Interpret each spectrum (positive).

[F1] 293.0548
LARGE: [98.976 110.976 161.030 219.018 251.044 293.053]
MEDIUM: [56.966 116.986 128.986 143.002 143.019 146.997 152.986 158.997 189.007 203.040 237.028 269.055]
Likely calcium adduct ion: CaC9H17O8+. CE 27.5.

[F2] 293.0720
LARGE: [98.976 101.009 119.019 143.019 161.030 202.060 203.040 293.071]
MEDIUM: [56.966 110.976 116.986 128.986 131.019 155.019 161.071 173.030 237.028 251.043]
Neutral losses: C5H8O4 to 161.030, C6H10O5 to 131.019. CE 27.5.

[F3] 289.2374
LARGE: [55.055 [C4H7+] 67.055 [C5H7+] 69.071 [C5H9+] 81.071 [C6H9+] 83.086 [C6H11+] 93.070 [C7H9+] 95.086 [C7H11+] 97.102 [C7H13+] 105.070 [C8H9+] 109.101 [C8H13+] 121.101 [C9H13+] 217.195 235.206 [C16H27O+ loss of 3 H2O] 253.216 [C16H29O2+ loss of 2 H2O]]
MEDIUM: [79.055 [C6H7+] 111.117 [C8H15+] 135.117 [C10H15+] 147.117 [C11H15+]]
Ion C16H33O4+, likely [M+H]+ of C16H32O4; structure open. Class: Fatty Acyls. CE 27.5.
Structure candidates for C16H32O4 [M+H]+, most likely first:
- 10,16-dihydroxyhexadecanoic acid, O=C(O)CCCCCCCCC(O)CCCCCCO, p=13%
- 9,16-dihydroxy-palmitic acid, O=C(O)CCCCCCCC(O)CCCCCCCO, p=5%
- 11,16-dihydroxyhexadecanoic acid, O=C(O)CCCCCCCCCC(O)CCCCCO, p=3%
- none of these, p=79%

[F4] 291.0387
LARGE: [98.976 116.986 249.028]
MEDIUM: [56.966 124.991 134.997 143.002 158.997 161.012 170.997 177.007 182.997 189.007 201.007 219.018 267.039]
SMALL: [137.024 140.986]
Likely calcium adduct ion: CaC9H15O8+. CE 27.5.

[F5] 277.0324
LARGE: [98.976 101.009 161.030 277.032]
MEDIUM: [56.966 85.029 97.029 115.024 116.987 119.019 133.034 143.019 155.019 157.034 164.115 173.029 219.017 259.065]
Low-mass fragments fit 97.029 C5H5O2+, 85.029 C4H5O2+. CE 27.5.

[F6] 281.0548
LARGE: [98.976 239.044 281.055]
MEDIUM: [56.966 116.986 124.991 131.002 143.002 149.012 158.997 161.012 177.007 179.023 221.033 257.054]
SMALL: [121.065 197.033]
Likely calcium adduct ion: CaC8H17O8+. CE 27.5.

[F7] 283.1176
LARGE: [69.034 [C4H5O+] 105.070 [C8H9+] 121.029 [C7H5O2+] 133.065 [C9H9O+] 149.060 [C9H9O2+] 151.075 [C9H11O2+] 161.060 [C10H9O2+] 165.055 [C9H9O3+] 179.070 [C10H11O3+] 189.055 [C11H9O3+ loss of C3H10O3] 191.070 [C11H11O3+ loss of C3H8O3] 203.071 [C12H11O3+ loss of C2H8O3] 229.086 [C14H13O3+ loss of 3 H2O] 247.097 [C14H15O4+ loss of 2 H2O]]
MEDIUM: [115.055 [C9H7+] 131.049 [C9H7O+] 137.060 [C8H9O2+] 219.102 [C13H15O3+ loss of CH2O2 + H2O]]
Ion C14H19O6+, likely [M+H]+ of C14H18O6; structure open. CE 27.5.

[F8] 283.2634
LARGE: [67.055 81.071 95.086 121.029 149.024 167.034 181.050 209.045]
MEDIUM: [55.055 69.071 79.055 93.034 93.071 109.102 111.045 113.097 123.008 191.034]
The ion is C18H35O2+. CE 27.5.

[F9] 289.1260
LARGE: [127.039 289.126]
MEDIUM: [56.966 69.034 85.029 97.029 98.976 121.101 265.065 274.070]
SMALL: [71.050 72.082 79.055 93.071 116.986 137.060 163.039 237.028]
Low-mass fragments fit 121.101 C9H13+, 97.029 C5H5O2+, 93.071 C7H9+, 85.029 C4H5O2+. CE 27.5.

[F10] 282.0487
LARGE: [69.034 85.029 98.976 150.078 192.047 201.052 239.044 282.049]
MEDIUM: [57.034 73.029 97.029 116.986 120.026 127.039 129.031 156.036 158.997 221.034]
Neutral losses: HNCO to 239.044. Low-mass fragments fit 150.078 C6H8N5+, 127.039 C6H7O3+, 97.029 C5H5O2+, 85.029 C4H5O2+. CE 27.5.

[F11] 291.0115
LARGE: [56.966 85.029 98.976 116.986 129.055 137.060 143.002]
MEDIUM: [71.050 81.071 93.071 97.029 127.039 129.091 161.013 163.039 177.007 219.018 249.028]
Low-mass fragments fit 97.029 C5H5O2+, 85.029 C4H5O2+, 81.071 C6H9+. CE 27.5.

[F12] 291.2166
LARGE: [71.050 [C4H7O+] 93.071 [C7H9+] 105.070 [C8H9+] 121.101 [C9H13+] 125.096 [C8H13O+] 133.101 [C10H13+] 143.107 [C8H15O2+] 157.065 189.164 [C14H21+] 219.174 [C15H23O+ loss of H8O4] 231.081 245.081]
MEDIUM: [107.086 [C8H11+] 129.070 [C10H9+] 189.091 203.086 217.086 237.185 [C15H25O2+ loss of 3 H2O]]
Ion C15H31O5+, likely [M+H]+ of C15H30O5; structure open. Class: Prenol lipids. CE 27.5.

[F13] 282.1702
LARGE: [98.061 [C5H8NO+] 136.062 282.170 [C15H24NO4+ precursor]]
MEDIUM: [85.029 [C4H5O2+] 103.076 [C5H11O2+]]
SMALL: [57.034 [C3H5O+] 69.034 [C4H5O+] 85.065 [C5H9O+] 97.029 [C5H5O2+] 98.976 137.060 [C8H9O2+] 145.050 [C6H9O4+] 195.113 226.144 [C12H20NO3+ loss of C3H4O]]
The ion is C15H24NO4+. CE 27.5.

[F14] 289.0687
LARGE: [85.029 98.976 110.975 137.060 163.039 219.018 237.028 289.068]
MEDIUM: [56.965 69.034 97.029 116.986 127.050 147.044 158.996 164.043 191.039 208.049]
Low-mass fragments fit 127.050 C5H7N2O2+, 97.029 C5H5O2+, 85.029 C4H5O2+, 69.034 C4H5O+. CE 27.5.

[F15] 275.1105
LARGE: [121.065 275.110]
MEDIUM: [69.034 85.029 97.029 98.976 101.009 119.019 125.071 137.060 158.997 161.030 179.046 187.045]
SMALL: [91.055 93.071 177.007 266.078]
Low-mass fragments fit 125.071 C6H9N2O+, 121.065 C8H9O+, 97.029 C5H5O2+, 93.071 C7H9+, 91.055 C7H7+, 85.029 C4H5O2+. CE 27.5.

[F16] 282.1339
LARGE: [158.060 186.055 [C11H8NO2+ loss of C3H12O3] 190.086 [C11H12NO2+ loss of C3H8O3] 218.081 [C12H12NO3+ loss of C2H8O2] 250.108 [C13H16NO4+ loss of CH4O] 282.134 [C14H20NO5+ precursor]]
MEDIUM: [106.066 [C7H8N+] 130.065 [C9H8N+] 134.060 [C8H8NO+]]
SMALL: [79.055 [C6H7+]]
Ion C14H20NO5+, likely [M+H]+ of C14H19NO5; structure open. CE 27.5.

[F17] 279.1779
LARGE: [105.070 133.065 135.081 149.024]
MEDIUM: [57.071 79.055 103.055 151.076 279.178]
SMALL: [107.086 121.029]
Low-mass fragments fit 135.081 C9H11O+, 105.070 C8H9+, 103.055 C8H7+, 79.055 C6H7+. CE 27.5.

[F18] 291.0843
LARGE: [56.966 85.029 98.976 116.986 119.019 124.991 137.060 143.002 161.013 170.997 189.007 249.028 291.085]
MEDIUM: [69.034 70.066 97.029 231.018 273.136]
Likely calcium adduct ion: CaC7H20N2O6Na+. CE 27.5.

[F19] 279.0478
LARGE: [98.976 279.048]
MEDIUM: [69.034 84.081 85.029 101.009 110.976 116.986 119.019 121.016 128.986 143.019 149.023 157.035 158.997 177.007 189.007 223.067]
Low-mass fragments fit 85.029 C4H5O2+. CE 27.5.

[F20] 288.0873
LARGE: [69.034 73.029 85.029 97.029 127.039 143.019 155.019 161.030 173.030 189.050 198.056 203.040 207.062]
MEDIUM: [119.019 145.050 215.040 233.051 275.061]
Low-mass fragments fit 127.039 C6H7O3+, 97.029 C5H5O2+, 85.029 C4H5O2+. CE 27.5.

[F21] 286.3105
LARGE: [286.310 [C18H40NO+ precursor]]
MEDIUM: [57.071 [C4H9+] 72.082 [C4H10N+] 90.092 [C4H12NO+]]
SMALL: [56.965 58.066 [C3H8N+] 70.010 70.066 [C4H8N+] 71.086 [C5H11+] 85.102 [C6H13+] 88.076 [C4H10NO+] 212.237 230.248 [C14H32NO+ loss of C4H8] 242.284]
Ion C18H40NO+, likely [M]+ of C18H40NO; structure open. Class: Organonitrogen compounds. CE 27.5.
Structure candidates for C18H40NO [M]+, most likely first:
- 2-hydroxyethyl-dimethyl-tetradecylazanium, CCCCCCCCCCCCCC[N+](C)(C)CCO, p=48%
- none of these, p=52%

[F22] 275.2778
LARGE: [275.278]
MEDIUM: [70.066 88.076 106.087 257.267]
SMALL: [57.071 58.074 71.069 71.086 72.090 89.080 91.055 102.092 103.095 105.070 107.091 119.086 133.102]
Neutral losses: H2O to 257.267. CE 27.5.

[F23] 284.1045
LARGE: [241.086 269.081 [C14H11N3O3+•] 284.104 [C15H14N3O3+ precursor]]
MEDIUM: [181.065 [C13H9O+] 197.060 [C13H9O2+ loss of C2H5N3O] 198.068 [C13H10O2+•] 210.068 213.091 [C14H13O2+ loss of CHN3O] 226.063 [C12H8N3O2+ loss of C3H6O] 240.078]
SMALL: [153.070 225.055]
Ion C15H14N3O3+, likely [M+H]+ of C15H13N3O3; structure open. CE 27.5.

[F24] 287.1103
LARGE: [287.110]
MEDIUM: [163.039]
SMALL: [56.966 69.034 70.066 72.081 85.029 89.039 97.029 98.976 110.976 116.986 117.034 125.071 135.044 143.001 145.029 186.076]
Low-mass fragments fit 125.071 C6H9N2O+, 97.029 C5H5O2+, 89.039 C7H5+, 72.081 C4H10N+, 69.034 C4H5O+. CE 27.5.

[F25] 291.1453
LARGE: [98.976 110.976 133.029 [C8H5O2+] 189.007 204.102 [C12H14NO2+ loss of C2H5N3O] 263.150 [C13H19N4O2+ loss of CO] 291.145 [C14H19N4O3+ precursor]]
MEDIUM: [56.966 72.082 [C4H10N+] 114.103 [C5H12N3+] 116.986 128.986 134.060 [C8H8NO+] 137.060 [C8H9O2+] 170.997 203.118 [C12H15N2O+ loss of C2H4N2O2] 246.124 [C13H16N3O2+ loss of CH3NO] 248.084]
Best ion formula, uncertain: C14H19N4O3+. CE 27.5.

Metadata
Species named by the depositors: Osmanthus fragrans
MS platform: Q Exactive
Dataset: Reference metabolome of Osmanthus fragrans, several tissues, redundant spectra removed
